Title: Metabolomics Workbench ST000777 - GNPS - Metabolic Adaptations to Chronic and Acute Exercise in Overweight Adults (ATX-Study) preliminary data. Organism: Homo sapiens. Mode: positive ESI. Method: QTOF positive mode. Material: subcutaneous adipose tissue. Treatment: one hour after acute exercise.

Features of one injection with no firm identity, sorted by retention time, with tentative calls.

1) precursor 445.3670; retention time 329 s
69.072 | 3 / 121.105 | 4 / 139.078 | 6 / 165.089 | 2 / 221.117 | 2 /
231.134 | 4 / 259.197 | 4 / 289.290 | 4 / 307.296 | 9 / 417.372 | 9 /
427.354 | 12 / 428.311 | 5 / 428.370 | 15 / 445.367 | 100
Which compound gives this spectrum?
Best ion formula, uncertain: C29H49O3+. A better scan would help confirm this.

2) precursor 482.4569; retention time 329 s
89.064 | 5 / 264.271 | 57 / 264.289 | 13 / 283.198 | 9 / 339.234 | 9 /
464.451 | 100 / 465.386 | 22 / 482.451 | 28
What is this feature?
Best ion formula, uncertain: C30H60NO3+. A better scan would help confirm this.

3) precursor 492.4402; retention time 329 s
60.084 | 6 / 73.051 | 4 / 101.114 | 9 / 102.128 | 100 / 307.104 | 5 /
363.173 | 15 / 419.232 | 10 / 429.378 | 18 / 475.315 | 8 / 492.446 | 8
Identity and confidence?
Best ion formula, uncertain: C31H58NO3+. A better scan would help confirm this.

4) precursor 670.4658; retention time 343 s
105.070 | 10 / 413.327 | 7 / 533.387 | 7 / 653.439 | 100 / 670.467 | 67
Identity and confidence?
Best ion formula, uncertain: C40H64NO7+.
Fragment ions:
- 105.070 C8H9+
- 413.327 C24H45O5+
- 653.439 C40H61O7+ (NH3 lost)
- 670.467 precursor

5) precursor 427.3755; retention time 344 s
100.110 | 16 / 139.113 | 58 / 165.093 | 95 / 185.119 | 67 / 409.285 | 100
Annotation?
Best ion formula, uncertain: C26H51O4+.

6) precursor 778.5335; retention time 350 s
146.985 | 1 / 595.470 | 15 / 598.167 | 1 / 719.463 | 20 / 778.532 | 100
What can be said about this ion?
Likely the lipid PC 34:3 (C42H78NO8P, [M+Na]+).
Fragment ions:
- 719.463 C39H69NaO8P+ (C3H9N lost)
- 778.532 precursor

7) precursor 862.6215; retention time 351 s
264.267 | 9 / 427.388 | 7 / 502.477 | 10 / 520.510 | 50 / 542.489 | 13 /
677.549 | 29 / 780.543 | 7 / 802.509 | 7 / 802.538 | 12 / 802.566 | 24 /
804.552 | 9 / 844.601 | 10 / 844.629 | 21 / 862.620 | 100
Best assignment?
Likely the lipid Hex2Cer 34:1;O2 (C46H87NO13, [M+H]+).
Fragment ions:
- 264.267 C18H34N+
- 502.477 C34H62O2+•
- 520.510 C34H66NO2+
- 780.543 C40H78NO13+ (C6H10 lost)
- 802.566 C43H80NO12+ (C3H8O lost)
- 804.552 C42H78NO13+ (C4H10 lost)
- 862.620 precursor

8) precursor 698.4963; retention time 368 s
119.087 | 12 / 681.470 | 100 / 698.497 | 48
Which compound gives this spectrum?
Best ion formula, uncertain: C42H68NO7+.
Fragment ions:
- 681.470 C42H65O7+ (NH3 lost)
- 698.497 precursor
Possible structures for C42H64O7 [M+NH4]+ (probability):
- CCCCCCCCCCCCCCCCCC(=O)OCC(O)C1OC(c2ccc(C)c(C)c2)OC2COC(c3ccc(C)c(C)c3)OC21: 0.14
- none of these: 0.86

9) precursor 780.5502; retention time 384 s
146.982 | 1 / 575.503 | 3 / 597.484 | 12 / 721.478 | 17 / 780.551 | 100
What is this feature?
Ion C42H80NNaO8P+, likely [M+Na]+ of C42H80NO8P; structure open. A better scan would help confirm this.
Fragment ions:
- 146.982 C2H5NaO4P+
- 721.478 C39H71NaO8P+ (C3H9N lost)
- 780.551 precursor

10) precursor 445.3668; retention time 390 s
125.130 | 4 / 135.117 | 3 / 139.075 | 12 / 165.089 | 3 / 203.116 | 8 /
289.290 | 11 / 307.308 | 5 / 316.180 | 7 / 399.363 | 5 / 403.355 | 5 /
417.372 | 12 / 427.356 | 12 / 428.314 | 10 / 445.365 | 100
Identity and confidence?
Best ion formula, uncertain: C29H49O3+.

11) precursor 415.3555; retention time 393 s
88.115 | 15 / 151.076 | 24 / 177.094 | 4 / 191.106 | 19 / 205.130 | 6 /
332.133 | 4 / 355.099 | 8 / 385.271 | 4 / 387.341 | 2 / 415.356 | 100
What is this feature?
Best ion formula, uncertain: C28H47O2+. A better scan would help confirm this.
Fragment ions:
- 151.076 C9H11O2+
- 191.106 C12H15O2+
- 415.356 precursor
Possible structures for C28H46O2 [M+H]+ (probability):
- CC(C)=CCCC(C)CCCC(C)CCCC1(C)CCc2cc(O)c(C)c(C)c2O1: 0.10
- CC(C)=CCCC(C)CCCC(C)CCCC1(C)CCc2c(C)c(O)cc(C)c2O1: 0.04
- none of these: 0.86

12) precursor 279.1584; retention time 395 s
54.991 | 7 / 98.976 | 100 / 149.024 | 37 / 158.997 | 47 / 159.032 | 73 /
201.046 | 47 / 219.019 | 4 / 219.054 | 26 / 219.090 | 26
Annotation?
Likely calcium adduct ion: CaC10H27N2O4+.

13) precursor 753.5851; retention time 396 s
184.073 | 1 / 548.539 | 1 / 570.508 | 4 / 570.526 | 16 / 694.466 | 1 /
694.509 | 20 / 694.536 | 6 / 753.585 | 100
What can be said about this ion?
The ion is C41H83N2NaO6P+.

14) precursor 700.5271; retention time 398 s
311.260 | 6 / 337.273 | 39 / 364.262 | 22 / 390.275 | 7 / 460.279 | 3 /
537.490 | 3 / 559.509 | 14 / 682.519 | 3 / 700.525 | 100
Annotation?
A weak lead: PE O-34:3, C39H74NO7P, [M+H]+.
Fragment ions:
- 311.260 C22H33N+•
- 337.273 C21H37O3+
- 390.275 C24H38O4+•
- 559.509 C37H67O3+
- 682.519 C39H73NO6P+ (H2O lost)
- 700.525 precursor

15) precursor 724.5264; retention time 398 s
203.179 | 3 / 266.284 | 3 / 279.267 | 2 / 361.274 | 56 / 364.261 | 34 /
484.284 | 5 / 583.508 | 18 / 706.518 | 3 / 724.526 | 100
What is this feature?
A weak lead: PE O-36:5, C41H74NO7P, [M+H]+.
Fragment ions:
- 203.179 C15H23+
- 266.284 C18H36N+
- 279.267 C19H35O+
- 361.274 C23H37O3+
- 364.261 C18H39NO4P+
- 484.284 C25H43NO6P+
- 583.508 C39H67O3+
- 706.518 C41H73NO6P+ (H2O lost)
- 724.526 precursor

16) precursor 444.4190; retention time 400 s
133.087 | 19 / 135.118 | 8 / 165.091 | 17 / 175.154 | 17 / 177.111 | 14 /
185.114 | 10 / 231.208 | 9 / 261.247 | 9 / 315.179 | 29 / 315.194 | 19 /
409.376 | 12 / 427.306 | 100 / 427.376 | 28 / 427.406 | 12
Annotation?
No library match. No formula scored well. Fragments with one fitting formula: 135.118 C10H15+, 133.087 C6H13O3+. Possible markers: 133.087 (polyethylene glycol unit).

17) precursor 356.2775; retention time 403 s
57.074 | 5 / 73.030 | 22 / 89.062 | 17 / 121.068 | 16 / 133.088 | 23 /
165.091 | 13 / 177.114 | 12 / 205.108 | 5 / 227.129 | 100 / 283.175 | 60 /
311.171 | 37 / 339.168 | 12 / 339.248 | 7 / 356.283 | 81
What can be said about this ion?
The ion is C20H38NO4+.

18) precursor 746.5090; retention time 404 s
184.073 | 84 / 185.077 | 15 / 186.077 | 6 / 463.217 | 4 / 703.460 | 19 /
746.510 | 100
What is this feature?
Best ion formula, uncertain: C41H74NNaO7P+. Another ion of the same compound would help confirm this.

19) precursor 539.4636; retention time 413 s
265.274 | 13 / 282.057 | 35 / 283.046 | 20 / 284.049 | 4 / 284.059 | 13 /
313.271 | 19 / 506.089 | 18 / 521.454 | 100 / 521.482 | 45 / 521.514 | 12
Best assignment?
Best ion formula, uncertain: C33H63O5+.

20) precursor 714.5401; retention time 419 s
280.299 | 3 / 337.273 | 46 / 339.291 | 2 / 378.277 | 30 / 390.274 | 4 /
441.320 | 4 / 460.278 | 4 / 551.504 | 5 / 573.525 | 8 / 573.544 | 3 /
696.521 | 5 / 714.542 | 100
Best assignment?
Best ion formula, uncertain: C40H77NO7P+.
Fragment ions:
- 280.299 C19H38N+
- 337.273 C21H37O3+
- 339.291 C21H39O3+
- 378.277 C19H41NO4P+
- 551.504 C35H67O4+
- 573.525 C38H69O3+
- 714.542 precursor

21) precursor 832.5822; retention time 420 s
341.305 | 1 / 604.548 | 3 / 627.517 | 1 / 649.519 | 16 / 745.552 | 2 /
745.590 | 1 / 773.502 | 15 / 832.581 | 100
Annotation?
Ion C46H84NNaO8P+, likely [M+Na]+ of C46H84NO8P; structure open.
Fragment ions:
- 341.305 C21H41O3+
- 832.581 precursor

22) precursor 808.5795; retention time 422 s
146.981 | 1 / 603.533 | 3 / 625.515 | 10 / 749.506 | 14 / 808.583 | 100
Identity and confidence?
Best ion formula, uncertain: C44H84NNaO8P+. Class: Glycerophospholipids.
Fragment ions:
- 146.981 C2H5NaO4P+
- 749.506 C41H75NaO8P+ (C3H9N lost)
- 808.583 precursor

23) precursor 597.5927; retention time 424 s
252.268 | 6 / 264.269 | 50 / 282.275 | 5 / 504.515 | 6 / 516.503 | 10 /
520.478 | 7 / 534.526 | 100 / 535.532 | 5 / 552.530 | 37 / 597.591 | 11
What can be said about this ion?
Likely inorganic or metal-containing ion.

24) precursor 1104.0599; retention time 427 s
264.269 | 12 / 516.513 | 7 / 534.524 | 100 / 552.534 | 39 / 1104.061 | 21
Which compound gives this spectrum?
Best ion formula, uncertain: C70H139N2O6+. Much of the strong signal is not assigned to this ion.

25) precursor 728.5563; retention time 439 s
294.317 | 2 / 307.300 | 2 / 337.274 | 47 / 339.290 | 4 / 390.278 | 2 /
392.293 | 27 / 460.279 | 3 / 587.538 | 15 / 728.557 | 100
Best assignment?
A weak lead: PE O-36:3, C41H78NO7P, [M+H]+.
Fragment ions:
- 294.317 C20H40N+
- 307.300 C21H39O+
- 337.274 C21H37O3+
- 339.290 C21H39O3+
- 392.293 C20H43NO4P+
- 587.538 C39H71O3+
- 728.557 precursor

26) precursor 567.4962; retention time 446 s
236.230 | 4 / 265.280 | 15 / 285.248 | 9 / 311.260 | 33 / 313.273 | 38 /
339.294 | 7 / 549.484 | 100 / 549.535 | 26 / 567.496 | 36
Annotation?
The ion is C35H67O5+. A better scan would help confirm this.

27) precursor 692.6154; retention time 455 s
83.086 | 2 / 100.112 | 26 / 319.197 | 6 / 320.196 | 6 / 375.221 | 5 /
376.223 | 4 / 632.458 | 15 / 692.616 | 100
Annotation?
The ion is C43H82NO5+. A better scan would help confirm this.

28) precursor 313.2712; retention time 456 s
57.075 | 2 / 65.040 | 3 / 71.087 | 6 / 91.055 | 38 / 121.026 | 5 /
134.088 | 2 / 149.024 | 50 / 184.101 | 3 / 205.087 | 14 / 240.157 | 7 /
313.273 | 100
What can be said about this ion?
Best ion formula, uncertain: C19H37O3+. A better scan would help confirm this.

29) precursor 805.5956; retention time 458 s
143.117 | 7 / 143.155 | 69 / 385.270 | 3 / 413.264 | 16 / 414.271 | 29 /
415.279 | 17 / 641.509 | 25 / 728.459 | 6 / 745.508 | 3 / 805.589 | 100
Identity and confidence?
Best ion formula, uncertain: C47H83NO7P+. The selected precursor is its M+1 isotope peak.
